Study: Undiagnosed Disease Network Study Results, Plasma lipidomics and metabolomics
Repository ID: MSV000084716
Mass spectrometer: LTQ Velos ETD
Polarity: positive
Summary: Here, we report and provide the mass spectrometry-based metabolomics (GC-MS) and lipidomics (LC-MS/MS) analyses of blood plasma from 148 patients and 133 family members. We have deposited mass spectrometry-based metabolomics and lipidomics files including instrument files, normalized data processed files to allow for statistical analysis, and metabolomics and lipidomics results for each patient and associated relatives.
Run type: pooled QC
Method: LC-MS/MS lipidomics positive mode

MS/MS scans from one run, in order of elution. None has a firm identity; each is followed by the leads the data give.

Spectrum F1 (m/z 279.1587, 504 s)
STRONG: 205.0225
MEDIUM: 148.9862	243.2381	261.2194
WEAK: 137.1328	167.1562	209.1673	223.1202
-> The ion is C16H23O4+. This scan alone may not settle the call. Some main peaks are unassigned, so the spectrum may be mixed.

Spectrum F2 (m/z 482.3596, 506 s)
STRONG: 104.1067 [C5H14NO+]	482.3599 [precursor]
MEDIUM: 184.0732 [C5H15NO4P+]
WEAK: 124.9997	421.2089
-> Tentatively the lipid LPC O-16:0 (C24H52NO6P, [M+H]+). This scan alone may not settle the call. Estimated probability 0.64.

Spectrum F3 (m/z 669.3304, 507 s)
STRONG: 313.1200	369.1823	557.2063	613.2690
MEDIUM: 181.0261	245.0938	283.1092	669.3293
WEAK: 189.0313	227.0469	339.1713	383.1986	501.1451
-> Precursor loses C4H8 to 613.2690. Candidate ion formulas, none certain: C34H55O9P2+, score 0.13.

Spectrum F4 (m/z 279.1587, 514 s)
STRONG: 149.0232 [C8H5O3+]
MEDIUM: 95.0853 [C7H11+]	109.1009 [C8H13+]	123.1165 [C9H15+]	137.1324 [C10H17+]	261.2213
WEAK: 121.1015	135.1171	149.1331	151.1473	163.1505	173.1332	181.1232	191.1423	195.1378	209.1532 [C13H21O2+ loss of C3H2O2]	243.2118	262.1797
-> Ion C16H23O4+, likely [M+H]+ of C16H22O4; structure open. Estimated probability 0.94.
Chance of each structure for C16H22O4 [M+H]+: Dibutyl phthalate, CCCCOC(=O)c1ccccc1C(=O)OCCCC, p=0.30; Diisobutyl phthalate, CC(C)COC(=O)c1ccccc1C(=O)OCC(C)C, p=0.07; MEHP, CCCCC(CC)COC(=O)c1ccccc1C(=O)O, p=0.05; something else, p=0.58

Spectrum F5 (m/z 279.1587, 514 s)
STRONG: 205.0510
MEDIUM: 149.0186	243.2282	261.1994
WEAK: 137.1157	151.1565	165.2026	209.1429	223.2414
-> The ion is C16H23O4+. This scan alone may not settle the call. Some main peaks are unassigned, so the spectrum may be mixed.

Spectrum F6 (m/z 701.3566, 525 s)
STRONG: 245.0936 [C11H18O4P+]	401.2085 [C20H34O6P+]
MEDIUM: 189.0313 [C7H10O4P+]	241.0625 [C11H14O4P+]
WEAK: 301.1561	345.1464
-> Ion formula probably C35H59O10P2+. Estimated probability 0.75.

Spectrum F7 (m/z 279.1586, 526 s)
STRONG: 149.0232 [C8H5O3+]
MEDIUM: 95.0853 [C7H11+]	109.1009 [C8H13+]	123.1164 [C9H15+]	137.1320 [C10H17+]	261.2208
WEAK: 121.1010	135.1171	149.1332	151.1483	173.1329 [C13H17+]	195.1385	209.1535 [C13H21O2+ loss of C3H2O2]	220.9712	223.1683	262.1791
-> Ion C16H23O4+, likely [M+H]+ of C16H22O4; structure open. Estimated probability 0.94.
Chance of each structure for C16H22O4 [M+H]+: Dibutyl phthalate, CCCCOC(=O)c1ccccc1C(=O)OCCCC, p=0.30; Diisobutyl phthalate, CC(C)COC(=O)c1ccccc1C(=O)OCC(C)C, p=0.07; MEHP, CCCCC(CC)COC(=O)c1ccccc1C(=O)O, p=0.05; something else, p=0.58

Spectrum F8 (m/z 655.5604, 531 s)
STRONG: 301.2115 [C15H29N2O4+]
MEDIUM: 104.9921	184.0728	377.1978	573.4175
WEAK: 375.1859
-> Ion formula probably C38H75N2O6+. This scan alone may not settle the call. Estimated probability 0.78.

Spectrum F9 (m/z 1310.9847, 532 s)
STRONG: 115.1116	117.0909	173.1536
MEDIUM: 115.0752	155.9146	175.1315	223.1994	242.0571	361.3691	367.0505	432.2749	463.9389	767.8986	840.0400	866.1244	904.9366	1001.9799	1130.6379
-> Fragments with one fitting formula: 173.1536 C10H21O2+, 117.0909 C6H13O2+, 115.1116 C7H15O+, 115.0752 C6H11O2+.

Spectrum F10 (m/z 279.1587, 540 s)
STRONG: 149.0232 [C8H5O3+]
MEDIUM: 95.0853 [C7H11+]	109.1008 [C8H13+]	123.1166 [C9H15+]	137.1324 [C10H17+]
WEAK: 135.1177	149.1326	151.1476	173.1317	195.1389	261.2196
-> Tentatively Dibutyl phthalate, CCCCOC(=O)c1ccccc1C(=O)OCCCC or a related isomer (C16H22O4, [M+H]+). Estimated probability 0.51.
Chance of each structure for C16H22O4 [M+H]+: Dibutyl phthalate, CCCCOC(=O)c1ccccc1C(=O)OCCCC, p=0.51; Diisobutyl phthalate, CC(C)COC(=O)c1ccccc1C(=O)OCC(C)C, p=0.07; MEHP, CCCCC(CC)COC(=O)c1ccccc1C(=O)O, p=0.05; something else, p=0.37

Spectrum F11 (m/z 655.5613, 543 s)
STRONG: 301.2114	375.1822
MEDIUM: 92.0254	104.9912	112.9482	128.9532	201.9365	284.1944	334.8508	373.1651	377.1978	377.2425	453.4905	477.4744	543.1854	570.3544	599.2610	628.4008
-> Ion formula probably C38H75N2O6+. This scan alone may not settle the call.

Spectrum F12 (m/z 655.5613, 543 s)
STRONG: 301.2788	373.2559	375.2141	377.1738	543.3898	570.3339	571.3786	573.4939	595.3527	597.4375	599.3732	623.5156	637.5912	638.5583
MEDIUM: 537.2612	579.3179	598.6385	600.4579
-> Ion formula probably C38H75N2O6+. This scan alone may not settle the call.

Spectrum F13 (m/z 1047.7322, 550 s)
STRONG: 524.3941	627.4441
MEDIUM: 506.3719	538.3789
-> The ion is C52H109N2O14P2+. This scan alone may not settle the call. Some main peaks are unassigned, so the spectrum may be mixed.

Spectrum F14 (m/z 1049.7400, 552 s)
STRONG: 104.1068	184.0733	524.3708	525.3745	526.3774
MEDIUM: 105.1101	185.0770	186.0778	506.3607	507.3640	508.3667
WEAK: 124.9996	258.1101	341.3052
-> The ion is C52H109N2O14P2+. The selected precursor is its M+2 isotope peak. Estimated probability 0.94.

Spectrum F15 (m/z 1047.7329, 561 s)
STRONG: 104.1068 [C5H14NO+]	184.0732 [C5H15NO4P+]	524.3705
MEDIUM: 506.3616
WEAK: 124.9998	819.0052
-> The ion is C52H109N2O14P2+. Likely class: Glycerophospholipids. Estimated probability 0.99.

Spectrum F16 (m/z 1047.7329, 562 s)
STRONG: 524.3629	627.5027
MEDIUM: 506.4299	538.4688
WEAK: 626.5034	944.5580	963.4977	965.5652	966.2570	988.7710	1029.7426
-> The ion is C52H109N2O14P2+. This scan alone may not settle the call. Some main peaks are unassigned, so the spectrum may be mixed.

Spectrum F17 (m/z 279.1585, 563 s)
STRONG: 149.0233 [C8H5O3+]
MEDIUM: 95.0853 [C7H11+]
WEAK: 109.1012 [C8H13+]	123.1169 [C9H15+]	135.1154	137.1321	173.1315	261.2214
-> Tentatively Dibutyl phthalate, CCCCOC(=O)c1ccccc1C(=O)OCCCC or a related isomer (C16H22O4, [M+H]+). Estimated probability 0.51.
Chance of each structure for C16H22O4 [M+H]+: Dibutyl phthalate, CCCCOC(=O)c1ccccc1C(=O)OCCCC, p=0.51; Diisobutyl phthalate, CC(C)COC(=O)c1ccccc1C(=O)OCC(C)C, p=0.07; MEHP, CCCCC(CC)COC(=O)c1ccccc1C(=O)O, p=0.05; something else, p=0.37

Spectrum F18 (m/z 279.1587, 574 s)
STRONG: 149.0233 [C8H5O3+]
MEDIUM: 95.0852 [C7H11+]
WEAK: 109.1010 [C8H13+]	121.1008	123.1163 [C9H15+]	137.1325 [C10H17+]	159.1150	177.1269	209.1530	234.2847	254.7517	254.7791	261.2220	262.1789
-> Tentatively Dibutyl phthalate, CCCCOC(=O)c1ccccc1C(=O)OCCCC or a related isomer (C16H22O4, [M+H]+). Estimated probability 0.51.
Chance of each structure for C16H22O4 [M+H]+: Dibutyl phthalate, CCCCOC(=O)c1ccccc1C(=O)OCCCC, p=0.51; Diisobutyl phthalate, CC(C)COC(=O)c1ccccc1C(=O)OCC(C)C, p=0.07; MEHP, CCCCC(CC)COC(=O)c1ccccc1C(=O)O, p=0.05; something else, p=0.37

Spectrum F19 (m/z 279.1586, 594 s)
STRONG: 149.0232 [C8H5O3+]
MEDIUM: 95.0854 [C7H11+]	123.1170 [C9H15+]
WEAK: 109.1009 [C8H13+]	261.2199	262.1803
-> Tentatively Dibutyl phthalate, CCCCOC(=O)c1ccccc1C(=O)OCCCC or a related isomer (C16H22O4, [M+H]+). Estimated probability 0.51.
Chance of each structure for C16H22O4 [M+H]+: Dibutyl phthalate, CCCCOC(=O)c1ccccc1C(=O)OCCCC, p=0.51; Diisobutyl phthalate, CC(C)COC(=O)c1ccccc1C(=O)OCC(C)C, p=0.07; MEHP, CCCCC(CC)COC(=O)c1ccccc1C(=O)O, p=0.05; something else, p=0.37

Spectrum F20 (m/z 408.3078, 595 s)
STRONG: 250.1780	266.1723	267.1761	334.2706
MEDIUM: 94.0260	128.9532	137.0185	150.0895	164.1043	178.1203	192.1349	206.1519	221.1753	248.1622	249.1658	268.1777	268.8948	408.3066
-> Ion formula probably C24H42NO4+. This scan alone may not settle the call. Some main peaks are unassigned, so the spectrum may be mixed.

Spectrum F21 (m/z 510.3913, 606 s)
STRONG: 104.1068 [C5H14NO+]	510.3917 [precursor]
MEDIUM: 184.0734 [C5H15NO4P+]
WEAK: 124.9999
-> Probably LPC O-18:0, C26H56NO6P, as [M+H]+. Estimated probability 0.75.

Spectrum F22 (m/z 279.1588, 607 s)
STRONG: 149.0233 [C8H5O3+]
MEDIUM: 95.0853 [C7H11+]
WEAK: 109.1010	123.1170	137.1323	158.0911
-> Tentatively Dibutyl phthalate, CCCCOC(=O)c1ccccc1C(=O)OCCCC or a related isomer (C16H22O4, [M+H]+). Estimated probability 0.51.
Chance of each structure for C16H22O4 [M+H]+: Dibutyl phthalate, CCCCOC(=O)c1ccccc1C(=O)OCCCC, p=0.51; Diisobutyl phthalate, CC(C)COC(=O)c1ccccc1C(=O)OCC(C)C, p=0.07; MEHP, CCCCC(CC)COC(=O)c1ccccc1C(=O)O, p=0.05; something else, p=0.37

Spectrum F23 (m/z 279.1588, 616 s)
STRONG: 149.0232 [C8H5O3+]
MEDIUM: 95.0853 [C7H11+]
WEAK: 109.1008	118.8953	123.1161	137.1327	149.1339	218.7523	220.9710	261.2221	265.1937	274.1563
-> Tentatively Dibutyl phthalate, CCCCOC(=O)c1ccccc1C(=O)OCCCC or a related isomer (C16H22O4, [M+H]+). Estimated probability 0.51.
Chance of each structure for C16H22O4 [M+H]+: Dibutyl phthalate, CCCCOC(=O)c1ccccc1C(=O)OCCCC, p=0.51; Diisobutyl phthalate, CC(C)COC(=O)c1ccccc1C(=O)OCC(C)C, p=0.07; MEHP, CCCCC(CC)COC(=O)c1ccccc1C(=O)O, p=0.05; something else, p=0.37

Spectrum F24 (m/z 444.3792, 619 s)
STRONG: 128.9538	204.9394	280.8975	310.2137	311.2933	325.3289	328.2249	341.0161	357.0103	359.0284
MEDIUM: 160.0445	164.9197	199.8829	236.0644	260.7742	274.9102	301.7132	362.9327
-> Reads as siloxane background ion. This scan alone may not settle the call. Estimated probability 0.93.

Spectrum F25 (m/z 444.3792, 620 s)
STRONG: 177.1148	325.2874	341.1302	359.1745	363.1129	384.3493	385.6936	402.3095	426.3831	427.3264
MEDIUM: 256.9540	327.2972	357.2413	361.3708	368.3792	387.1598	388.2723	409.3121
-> Reads as siloxane background ion. This scan alone may not settle the call. Estimated probability 0.93.
